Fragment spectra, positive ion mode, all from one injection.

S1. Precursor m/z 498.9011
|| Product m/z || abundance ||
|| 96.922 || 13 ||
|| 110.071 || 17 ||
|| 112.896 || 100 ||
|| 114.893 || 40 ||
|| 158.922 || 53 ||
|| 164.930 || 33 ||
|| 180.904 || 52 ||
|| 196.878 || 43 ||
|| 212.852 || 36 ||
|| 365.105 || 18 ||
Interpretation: Reads as inorganic or metal-containing ion. It comes off at 14 s.

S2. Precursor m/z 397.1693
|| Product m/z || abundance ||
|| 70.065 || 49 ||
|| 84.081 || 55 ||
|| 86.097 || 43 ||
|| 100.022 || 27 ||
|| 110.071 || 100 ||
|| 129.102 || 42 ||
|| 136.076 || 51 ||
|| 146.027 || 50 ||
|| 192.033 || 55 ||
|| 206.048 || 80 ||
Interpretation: Candidate ion formulas, none certain: C21H25N4O2S+ (score 0.48, explains 83%). By mass alone: 136.076 C8H10NO+, 129.102 C6H13N2O+, 110.071 C5H8N3+, 86.097 C5H12N+, 84.081 C5H10N+, 70.065 C4H8N+. Often a marker: 136.076 (tyrosine immonium), 110.071 (histidine immonium), 86.097 (leucine or isoleucine immonium); isomers are possible. It comes off at 26 s.

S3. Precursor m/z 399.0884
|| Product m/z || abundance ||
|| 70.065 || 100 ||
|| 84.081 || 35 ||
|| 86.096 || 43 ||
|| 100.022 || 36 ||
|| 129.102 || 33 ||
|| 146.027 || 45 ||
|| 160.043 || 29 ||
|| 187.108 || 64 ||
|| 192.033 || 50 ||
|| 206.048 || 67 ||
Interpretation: Candidate ion formulas, none certain: C16H20ClN4O4S+ (score 0.24, explains 100%). By mass alone: 129.102 C6H13N2O+, 86.096 C5H12N+, 84.081 C5H10N+, 70.065 C4H8N+. Often a marker: 86.096 (leucine or isoleucine immonium), 84.081 (lysine or pipecolate immonium), 70.065 (proline immonium); isomers are possible. It comes off at 31 s.

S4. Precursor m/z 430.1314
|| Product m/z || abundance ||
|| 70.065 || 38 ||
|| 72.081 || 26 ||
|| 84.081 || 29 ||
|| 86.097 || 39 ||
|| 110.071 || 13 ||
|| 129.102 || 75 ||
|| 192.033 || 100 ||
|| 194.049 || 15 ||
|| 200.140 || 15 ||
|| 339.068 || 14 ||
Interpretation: Mass differences fit C3H9NO2 to 339.068. By mass alone: 129.102 C6H13N2O+, 110.071 C5H8N3+, 86.097 C5H12N+, 84.081 C5H10N+, 72.081 C4H10N+, 70.065 C4H8N+. Often a marker: 86.097 (leucine or isoleucine immonium), 84.081 (lysine or pipecolate immonium), 70.065 (proline immonium); isomers are possible. It comes off at 48 s.

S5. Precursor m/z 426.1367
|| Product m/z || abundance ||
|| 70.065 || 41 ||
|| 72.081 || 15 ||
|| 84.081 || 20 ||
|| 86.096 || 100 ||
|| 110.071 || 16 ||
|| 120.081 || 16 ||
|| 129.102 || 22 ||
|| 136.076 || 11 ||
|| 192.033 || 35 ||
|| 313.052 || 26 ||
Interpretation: By mass alone: 136.076 C8H10NO+, 129.102 C6H13N2O+, 120.081 C8H10N+, 110.071 C5H8N3+, 86.096 C5H12N+, 84.081 C5H10N+, 72.081 C4H10N+, 70.065 C4H8N+. Often a marker: 120.081 (phenylalanine immonium), 110.071 (histidine immonium), 86.096 (leucine or isoleucine immonium); isomers are possible. It comes off at 68 s.

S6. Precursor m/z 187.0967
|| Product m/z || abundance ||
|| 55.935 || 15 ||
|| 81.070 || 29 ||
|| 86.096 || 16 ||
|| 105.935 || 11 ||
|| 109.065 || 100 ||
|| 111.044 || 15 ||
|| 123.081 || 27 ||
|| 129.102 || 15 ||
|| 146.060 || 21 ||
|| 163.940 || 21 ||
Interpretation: Mass differences fit CH2O2 + H2O to 123.081. By mass alone: 129.102 C6H13N2O+, 123.081 C8H11O+, 111.044 C6H7O2+, 109.065 C7H9O+, 81.070 C6H9+. It comes off at 93 s.

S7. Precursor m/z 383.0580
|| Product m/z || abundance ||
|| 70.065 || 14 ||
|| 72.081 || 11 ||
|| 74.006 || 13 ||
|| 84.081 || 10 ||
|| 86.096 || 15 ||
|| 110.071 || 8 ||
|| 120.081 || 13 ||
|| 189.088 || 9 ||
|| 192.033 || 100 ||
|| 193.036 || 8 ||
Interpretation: The ion at 192.033 would be the monomer if this is a proton-bound dimer. Candidate ion formulas, none certain: C12H19N2O8S2+ (score 0.41, explains 96%). By mass alone: 120.081 C8H10N+, 110.071 C5H8N3+, 86.096 C5H12N+, 84.081 C5H10N+, 72.081 C4H10N+, 70.065 C4H8N+. It comes off at 98 s.

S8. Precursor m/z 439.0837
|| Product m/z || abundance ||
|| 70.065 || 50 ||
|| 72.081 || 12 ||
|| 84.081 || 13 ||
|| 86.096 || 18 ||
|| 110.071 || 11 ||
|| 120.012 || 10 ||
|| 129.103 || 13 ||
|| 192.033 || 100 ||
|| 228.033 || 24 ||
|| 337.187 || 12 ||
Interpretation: Candidate ion formulas, none certain: C15H23N2O9S2+ (score 0.40, explains 90%). By mass alone: 129.103 C6H13N2O+, 110.071 C5H8N3+, 86.096 C5H12N+, 84.081 C5H10N+, 72.081 C4H10N+, 70.065 C4H8N+. Often a marker: 86.096 (leucine or isoleucine immonium), 70.065 (proline immonium); isomers are possible. It comes off at 103 s.

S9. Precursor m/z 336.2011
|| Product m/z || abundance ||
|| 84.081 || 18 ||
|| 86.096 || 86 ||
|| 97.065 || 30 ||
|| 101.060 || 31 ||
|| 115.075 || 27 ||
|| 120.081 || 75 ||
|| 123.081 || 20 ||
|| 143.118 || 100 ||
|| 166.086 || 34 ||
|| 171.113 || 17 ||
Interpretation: Ion formula C15H30NO7+; adduct and structure open. This scan alone may not settle the call. It comes off at 169 s.
Peaks:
- 97.065 C6H9O+
- 101.060 C5H9O2+
- 115.075 C6H11O2+
- 123.081 C8H11O+
- 166.086 C9H12NO2+

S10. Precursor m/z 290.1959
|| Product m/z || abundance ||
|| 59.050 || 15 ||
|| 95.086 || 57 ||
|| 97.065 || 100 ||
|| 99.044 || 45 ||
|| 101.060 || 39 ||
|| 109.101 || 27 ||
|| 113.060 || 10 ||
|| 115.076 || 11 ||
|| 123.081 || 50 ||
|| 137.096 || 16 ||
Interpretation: Ion formula C14H28NO5+; adduct and structure open. This scan alone may not settle the call. It comes off at 188 s.
Peaks:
- 59.050 C3H7O+
- 95.086 C7H11+
- 97.065 C6H9O+
- 99.044 C5H7O2+
- 101.060 C5H9O2+
- 109.101 C8H13+
- 113.060 C6H9O2+
- 115.076 C6H11O2+
- 123.081 C8H11O+
- 137.096 C9H13O+

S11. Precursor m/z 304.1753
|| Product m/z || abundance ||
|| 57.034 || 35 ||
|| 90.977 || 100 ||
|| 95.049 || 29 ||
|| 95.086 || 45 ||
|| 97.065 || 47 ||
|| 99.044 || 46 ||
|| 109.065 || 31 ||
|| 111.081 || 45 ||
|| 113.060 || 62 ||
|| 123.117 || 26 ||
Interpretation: Best ion formula, uncertain: C14H26NO6+. It comes off at 228 s.
Peaks:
- 57.034 C3H5O+
- 95.049 C6H7O+
- 95.086 C7H11+
- 97.065 C6H9O+
- 99.044 C5H7O2+
- 109.065 C7H9O+
- 111.081 C7H11O+
- 113.060 C6H9O2+
- 123.117 C9H15+

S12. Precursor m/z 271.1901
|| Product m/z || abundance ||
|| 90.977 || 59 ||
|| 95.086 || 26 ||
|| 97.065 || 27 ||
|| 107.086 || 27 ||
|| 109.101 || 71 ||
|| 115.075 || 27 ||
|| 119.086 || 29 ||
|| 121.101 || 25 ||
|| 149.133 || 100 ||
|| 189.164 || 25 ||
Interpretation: Likely formula C15H26O4 ([M+H]+, ion C15H27O4+). It comes off at 239 s.
Peaks:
- 95.086 C7H11+
- 97.065 C6H9O+
- 107.086 C8H11+
- 109.101 C8H13+
- 115.075 C6H11O2+
- 119.086 C9H11+
- 121.101 C9H13+
- 149.133 C11H17+
- 189.164 C14H21+ (CH6O4 lost)

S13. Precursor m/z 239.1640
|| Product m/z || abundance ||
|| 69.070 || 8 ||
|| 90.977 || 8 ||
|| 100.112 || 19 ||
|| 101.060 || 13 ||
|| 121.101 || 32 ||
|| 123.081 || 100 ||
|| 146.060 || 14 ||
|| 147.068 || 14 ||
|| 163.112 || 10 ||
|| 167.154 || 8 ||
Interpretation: Likely formula C14H22O3 ([M+H]+, ion C14H23O3+). It comes off at 257 s.
Peaks:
- 69.070 C5H9+
- 101.060 C5H9O2+
- 121.101 C9H13+
- 123.081 C8H11O+
- 163.112 C11H15O+ (C3H8O2 lost)

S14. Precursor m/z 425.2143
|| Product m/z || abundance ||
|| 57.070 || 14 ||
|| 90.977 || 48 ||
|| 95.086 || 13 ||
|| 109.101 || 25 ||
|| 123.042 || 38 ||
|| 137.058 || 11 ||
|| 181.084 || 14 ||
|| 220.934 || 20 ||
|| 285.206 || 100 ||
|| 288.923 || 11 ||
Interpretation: Best ion formula, uncertain: C20H34NaO8+. It comes off at 264 s.
Peaks:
- 57.070 C4H9+
- 95.086 C7H11+
- 109.101 C8H13+
- 123.042 C5H8NaO2+
- 137.058 C6H10NaO2+
- 181.084 C8H14NaO3+
- 285.206 C16H29O4+

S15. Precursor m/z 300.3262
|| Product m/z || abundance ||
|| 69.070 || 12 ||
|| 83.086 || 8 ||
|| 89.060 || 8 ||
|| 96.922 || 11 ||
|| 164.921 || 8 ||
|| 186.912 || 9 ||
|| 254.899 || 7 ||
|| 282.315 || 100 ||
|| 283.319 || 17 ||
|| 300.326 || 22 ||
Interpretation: Candidate ion formulas, none certain: C19H42NO+ (score 0.88, explains 35%). The first would be C19H41NO as [M+H]+. Assuming C19H42NO+: assigned ions: 282.315 C19H40N+, 83.086 C6H11+, 69.070 C5H9+. Mass differences fit H2O to 282.315. It comes off at 318 s.

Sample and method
Sample origin: Bacteroides thetatiotaomicron
Instrument: Q Exactive
Preparation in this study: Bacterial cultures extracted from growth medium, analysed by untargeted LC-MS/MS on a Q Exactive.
Sample: time: 72 h; material: bacterial culture; treatment: no bile acids (control); strain: G000011065 | Bacteroides thetaiotaomicron ATCC 29741
Dataset: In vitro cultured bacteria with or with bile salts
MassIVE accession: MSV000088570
